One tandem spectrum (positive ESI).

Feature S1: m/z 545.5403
Masse 545.5409, Int. 100 = C34H70N2NaO+ (precursor); Masse 527.5296, Int. 84 = C34H68N2Na+ (H2O lost); Masse 317.2939, Int. 1; Masse 331.3174, Int. 1; Masse 332.3171, Int. 1; Masse 501.5293, Int. 1
-> Ion formula probably C34H70N2NaO+. Retention 512 s.

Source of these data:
Species named by the depositors: Homo sapiens/Rattus norvegicus
Study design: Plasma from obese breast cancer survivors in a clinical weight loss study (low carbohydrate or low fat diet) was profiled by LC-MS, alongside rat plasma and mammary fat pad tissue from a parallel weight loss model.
Method: QTOF positive mode
Title: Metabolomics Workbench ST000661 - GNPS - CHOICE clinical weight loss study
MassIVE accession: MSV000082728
